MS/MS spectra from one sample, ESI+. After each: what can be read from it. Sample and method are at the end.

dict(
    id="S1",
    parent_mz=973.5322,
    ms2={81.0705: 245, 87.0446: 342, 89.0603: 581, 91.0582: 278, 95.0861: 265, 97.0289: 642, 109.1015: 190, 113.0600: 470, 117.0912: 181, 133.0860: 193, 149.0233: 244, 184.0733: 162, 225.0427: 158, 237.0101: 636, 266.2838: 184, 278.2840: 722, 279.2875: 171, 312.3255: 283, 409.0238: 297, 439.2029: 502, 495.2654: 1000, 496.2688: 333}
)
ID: Low-mass fragments fit 89.0603 C4H9O2+, 87.0446 C4H7O2+, 81.0705 C6H9+. No confident formula. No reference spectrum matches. RT = 55.9 min

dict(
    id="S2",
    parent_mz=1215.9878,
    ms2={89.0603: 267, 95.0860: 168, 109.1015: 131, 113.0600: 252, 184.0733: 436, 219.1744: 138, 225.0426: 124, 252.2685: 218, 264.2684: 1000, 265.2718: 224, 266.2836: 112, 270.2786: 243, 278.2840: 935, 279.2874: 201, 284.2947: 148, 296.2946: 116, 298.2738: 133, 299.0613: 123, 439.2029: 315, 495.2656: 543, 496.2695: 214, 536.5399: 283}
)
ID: Low-mass fragments fit 89.0603 C4H9O2+. No confident formula. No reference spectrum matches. RT = 56.0 min

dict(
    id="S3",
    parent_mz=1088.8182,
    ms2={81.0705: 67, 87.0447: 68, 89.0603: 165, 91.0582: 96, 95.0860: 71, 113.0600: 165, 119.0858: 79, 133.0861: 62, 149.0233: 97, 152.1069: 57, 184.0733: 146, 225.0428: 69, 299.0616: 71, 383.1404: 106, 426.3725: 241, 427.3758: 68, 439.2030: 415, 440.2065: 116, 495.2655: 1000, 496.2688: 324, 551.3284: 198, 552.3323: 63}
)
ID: Low-mass fragments fit 89.0603 C4H9O2+, 87.0447 C4H7O2+, 81.0705 C6H9+. No confident formula. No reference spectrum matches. RT = 56.0 min

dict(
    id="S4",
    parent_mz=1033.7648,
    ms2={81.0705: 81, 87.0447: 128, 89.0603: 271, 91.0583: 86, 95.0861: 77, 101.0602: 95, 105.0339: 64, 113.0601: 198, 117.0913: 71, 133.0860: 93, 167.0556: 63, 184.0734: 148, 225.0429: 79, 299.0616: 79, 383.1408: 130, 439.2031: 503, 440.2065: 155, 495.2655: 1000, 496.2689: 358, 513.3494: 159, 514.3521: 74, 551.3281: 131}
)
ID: Low-mass fragments fit 89.0603 C4H9O2+, 87.0447 C4H7O2+, 81.0705 C6H9+. No confident formula. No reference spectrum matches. RT = 56.0 min

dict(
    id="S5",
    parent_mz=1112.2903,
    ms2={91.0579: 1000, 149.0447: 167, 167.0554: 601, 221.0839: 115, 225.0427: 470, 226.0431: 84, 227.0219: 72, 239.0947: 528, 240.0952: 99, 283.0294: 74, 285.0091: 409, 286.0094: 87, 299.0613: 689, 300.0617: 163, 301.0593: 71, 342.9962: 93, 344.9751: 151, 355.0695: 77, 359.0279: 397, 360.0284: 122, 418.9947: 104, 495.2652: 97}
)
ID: Reads as siloxane background ion. RT = 56.0 min

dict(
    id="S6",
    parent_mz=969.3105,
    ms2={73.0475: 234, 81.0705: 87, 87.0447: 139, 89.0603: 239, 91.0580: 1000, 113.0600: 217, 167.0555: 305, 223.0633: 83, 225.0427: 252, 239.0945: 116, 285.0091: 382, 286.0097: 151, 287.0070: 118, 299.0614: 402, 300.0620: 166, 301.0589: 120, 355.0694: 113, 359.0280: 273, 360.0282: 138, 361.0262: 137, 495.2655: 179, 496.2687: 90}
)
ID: Low-mass fragments fit 89.0603 C4H9O2+, 87.0447 C4H7O2+, 81.0705 C6H9+. No confident formula. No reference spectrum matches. RT = 56.0 min

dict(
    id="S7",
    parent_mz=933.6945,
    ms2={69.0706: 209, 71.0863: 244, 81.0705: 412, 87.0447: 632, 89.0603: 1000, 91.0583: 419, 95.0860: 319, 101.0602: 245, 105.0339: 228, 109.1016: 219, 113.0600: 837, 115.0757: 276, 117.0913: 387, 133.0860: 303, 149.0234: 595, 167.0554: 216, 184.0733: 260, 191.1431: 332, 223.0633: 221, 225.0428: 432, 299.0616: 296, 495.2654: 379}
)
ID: Low-mass fragments fit 89.0603 C4H9O2+, 87.0447 C4H7O2+, 81.0705 C6H9+, 71.0863 C5H11+, 69.0706 C5H9+. No confident formula. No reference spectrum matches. RT = 56.0 min

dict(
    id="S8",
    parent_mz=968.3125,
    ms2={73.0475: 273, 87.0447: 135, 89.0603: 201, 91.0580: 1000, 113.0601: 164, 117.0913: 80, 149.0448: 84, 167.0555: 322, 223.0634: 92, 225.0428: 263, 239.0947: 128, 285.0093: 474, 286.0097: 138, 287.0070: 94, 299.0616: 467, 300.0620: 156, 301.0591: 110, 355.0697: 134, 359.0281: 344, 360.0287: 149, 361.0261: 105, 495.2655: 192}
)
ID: Reads as siloxane background ion. RT = 56.1 min

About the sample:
Species: Theonella swinhoei
MS platform: Q Exactive
Strain: yellow chemotype
Title: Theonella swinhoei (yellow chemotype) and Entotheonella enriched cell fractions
